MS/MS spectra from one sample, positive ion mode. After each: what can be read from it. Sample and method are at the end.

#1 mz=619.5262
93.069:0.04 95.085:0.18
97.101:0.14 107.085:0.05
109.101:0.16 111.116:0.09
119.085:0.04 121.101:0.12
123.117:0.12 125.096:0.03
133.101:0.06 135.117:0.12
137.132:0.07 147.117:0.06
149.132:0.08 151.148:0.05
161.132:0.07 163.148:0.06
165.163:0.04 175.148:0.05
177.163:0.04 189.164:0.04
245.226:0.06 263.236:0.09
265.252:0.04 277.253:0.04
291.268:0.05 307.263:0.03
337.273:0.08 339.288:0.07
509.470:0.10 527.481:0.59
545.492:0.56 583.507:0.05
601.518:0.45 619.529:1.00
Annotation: C39H71O5+; most likely C39H70O5 as [M+H]+. No structure assigned. (p = 0.85). RT = 22.3 min.
Assigned peaks: m/z 619.529 precursor; m/z 601.518 C39H69O4+; m/z 583.507 C39H67O3+; m/z 545.492 C36H65O3+; m/z 527.481 C36H63O2+; m/z 509.470 C36H61O+; m/z 339.288 C21H39O3+; m/z 337.273 C21H37O3+; m/z 307.263 C20H35O2+; m/z 291.268 C20H35O+; m/z 277.253 C19H33O+; m/z 265.252 C18H33O+; m/z 263.236 C18H31O+; m/z 245.226 C18H29+; m/z 189.164 C14H21+; m/z 177.163 C13H21+; m/z 175.148 C13H19+; m/z 165.163 C12H21+; m/z 163.148 C12H19+; m/z 161.132 C12H17+; m/z 151.148 C11H19+; m/z 149.132 C11H17+; m/z 147.117 C11H15+; m/z 137.132 C10H17+; m/z 135.117 C10H15+; m/z 133.101 C10H13+; m/z 125.096 C8H13O+; m/z 123.117 C9H15+; m/z 121.101 C9H13+; m/z 119.085 C9H11+; m/z 111.116 C8H15+; m/z 109.101 C8H13+; m/z 107.085 C8H11+; m/z 97.101 C7H13+; m/z 95.085 C7H11+; m/z 93.069 C7H9+

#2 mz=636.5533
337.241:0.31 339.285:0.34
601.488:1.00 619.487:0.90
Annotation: Tentative composition C39H74NO5+. A better scan would help confirm this. Much of the strong signal is not assigned to this ion. RT = 22.4 min

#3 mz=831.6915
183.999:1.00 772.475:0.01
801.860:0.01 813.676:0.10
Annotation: Tentative composition C47H96N2O7P+. A better scan would help confirm this. RT = 22.4 min

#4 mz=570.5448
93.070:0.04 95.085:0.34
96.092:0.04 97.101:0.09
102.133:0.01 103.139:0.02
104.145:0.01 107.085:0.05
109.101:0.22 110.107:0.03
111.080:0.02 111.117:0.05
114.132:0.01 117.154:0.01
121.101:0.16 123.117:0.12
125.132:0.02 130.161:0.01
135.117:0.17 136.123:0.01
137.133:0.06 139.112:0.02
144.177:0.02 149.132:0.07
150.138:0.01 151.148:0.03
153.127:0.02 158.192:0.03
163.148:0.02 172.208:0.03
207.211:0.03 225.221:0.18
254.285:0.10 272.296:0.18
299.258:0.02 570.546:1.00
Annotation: Fragments with one fitting formula: 163.148 C12H19+, 153.127 C10H17O+, 151.148 C11H19+, 149.132 C11H17+, 139.112 C9H15O+, 137.133 C10H17+, 135.117 C10H15+, 125.132 C9H17+, 123.117 C9H15+, 121.101 C9H13+, 111.117 C8H15+, 109.101 C8H13+, 107.085 C8H11+, 97.101 C7H13+, 95.085 C7H11+, 93.070 C7H9+. No confident formula. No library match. RT = 22.4 min

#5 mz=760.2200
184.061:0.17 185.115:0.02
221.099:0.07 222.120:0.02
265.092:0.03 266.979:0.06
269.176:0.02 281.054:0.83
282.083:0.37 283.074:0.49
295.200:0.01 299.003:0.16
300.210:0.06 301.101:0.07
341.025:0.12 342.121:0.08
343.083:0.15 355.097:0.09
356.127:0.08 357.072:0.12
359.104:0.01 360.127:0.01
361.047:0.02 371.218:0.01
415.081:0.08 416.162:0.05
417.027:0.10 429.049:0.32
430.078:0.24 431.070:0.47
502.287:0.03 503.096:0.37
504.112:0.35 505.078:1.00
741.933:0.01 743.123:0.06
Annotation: Likely siloxane background ion. A better scan would help confirm this. (p = 0.93). RT = 22.5 min

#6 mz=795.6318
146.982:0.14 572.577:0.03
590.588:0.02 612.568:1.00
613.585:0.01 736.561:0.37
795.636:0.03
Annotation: C44H89N2NaO6P+; most likely C44H89N2O6P as [M+Na]+. No structure assigned. Likely class: Sphingolipids. (p = 0.76). RT = 22.5 min.
Assigned peaks: m/z 795.636 precursor; m/z 736.561 C41H80NNaO6P+; m/z 146.982 C2H5NaO4P+

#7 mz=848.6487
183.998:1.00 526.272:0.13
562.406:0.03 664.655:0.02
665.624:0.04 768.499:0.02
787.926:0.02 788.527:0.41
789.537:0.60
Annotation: Tentative composition C50H91NO7P+. A better scan would help confirm this. Much of the strong signal is not assigned to this ion. RT = 22.5 min

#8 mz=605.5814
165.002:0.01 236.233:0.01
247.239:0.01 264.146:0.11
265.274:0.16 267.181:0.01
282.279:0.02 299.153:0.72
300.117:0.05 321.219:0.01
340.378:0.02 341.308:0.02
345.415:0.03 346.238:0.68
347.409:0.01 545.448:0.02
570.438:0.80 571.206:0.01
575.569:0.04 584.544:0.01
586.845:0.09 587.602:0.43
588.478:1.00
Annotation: Likely inorganic or metal-containing ion. A better scan would help confirm this. (p = 0.78). RT = 22.6 min

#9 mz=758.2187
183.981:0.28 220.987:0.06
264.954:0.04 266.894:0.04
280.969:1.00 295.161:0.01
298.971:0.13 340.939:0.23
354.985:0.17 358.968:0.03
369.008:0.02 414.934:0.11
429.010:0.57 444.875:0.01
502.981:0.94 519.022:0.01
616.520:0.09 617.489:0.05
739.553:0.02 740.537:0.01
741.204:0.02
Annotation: Likely siloxane background ion. A better scan would help confirm this. (p = 0.93). RT = 22.6 min

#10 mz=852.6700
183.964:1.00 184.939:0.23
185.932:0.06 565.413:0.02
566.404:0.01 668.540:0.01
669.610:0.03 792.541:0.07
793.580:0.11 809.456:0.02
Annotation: Tentative composition C50H93NO7P+. What was isolated is the M+2 isotope of that ion. (p = 0.63). RT = 22.7 min

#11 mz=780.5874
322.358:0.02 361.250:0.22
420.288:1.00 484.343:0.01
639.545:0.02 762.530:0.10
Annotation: Tentative composition C45H83NO7P+. A better scan would help confirm this. (p = 0.55). RT = 22.8 min

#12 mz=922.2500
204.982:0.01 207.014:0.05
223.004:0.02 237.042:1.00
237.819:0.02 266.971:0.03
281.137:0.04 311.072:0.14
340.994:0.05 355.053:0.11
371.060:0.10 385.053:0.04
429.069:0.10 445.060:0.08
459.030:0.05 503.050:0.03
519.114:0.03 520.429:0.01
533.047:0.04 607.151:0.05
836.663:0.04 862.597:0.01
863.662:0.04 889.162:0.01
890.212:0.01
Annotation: Likely siloxane background ion. A better scan would help confirm this. (p = 0.93). RT = 22.8 min

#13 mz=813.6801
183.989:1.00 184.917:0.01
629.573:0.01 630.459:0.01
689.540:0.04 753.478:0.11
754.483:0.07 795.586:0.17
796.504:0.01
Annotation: The ion is C47H94N2O6P+. A better scan would help confirm this. RT = 22.9 min

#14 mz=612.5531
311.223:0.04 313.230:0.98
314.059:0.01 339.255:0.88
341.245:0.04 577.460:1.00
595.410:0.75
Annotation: Tentative composition C37H74NO5+. A better scan would help confirm this. Much of the strong signal is not assigned to this ion. RT = 23.1 min

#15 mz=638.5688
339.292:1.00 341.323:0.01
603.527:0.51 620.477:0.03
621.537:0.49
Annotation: The ion is C39H76NO5+. Likely class: Glycerolipids. A better scan would help confirm this. (p = 0.98). RT = 23.1 min.
Assigned peaks: m/z 339.292 C24H37N+•

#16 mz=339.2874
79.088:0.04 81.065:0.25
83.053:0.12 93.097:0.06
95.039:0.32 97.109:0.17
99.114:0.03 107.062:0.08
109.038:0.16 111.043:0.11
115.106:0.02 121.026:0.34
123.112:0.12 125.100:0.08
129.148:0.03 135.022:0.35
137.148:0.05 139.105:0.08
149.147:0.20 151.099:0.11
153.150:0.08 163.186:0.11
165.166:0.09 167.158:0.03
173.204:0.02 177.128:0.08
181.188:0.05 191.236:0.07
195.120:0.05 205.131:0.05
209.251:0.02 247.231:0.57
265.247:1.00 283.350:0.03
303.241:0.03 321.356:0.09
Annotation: Tentative composition C21H39O3+. Much of the strong signal is not assigned to this ion. RT = 23.2 min

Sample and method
Mass spectrometer: LTQ Velos ETD
Preparation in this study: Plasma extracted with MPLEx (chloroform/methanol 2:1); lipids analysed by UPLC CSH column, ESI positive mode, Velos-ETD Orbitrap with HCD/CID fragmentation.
Method: LC-MS/MS lipidomics, positive mode
Run type: pooled QC
Project: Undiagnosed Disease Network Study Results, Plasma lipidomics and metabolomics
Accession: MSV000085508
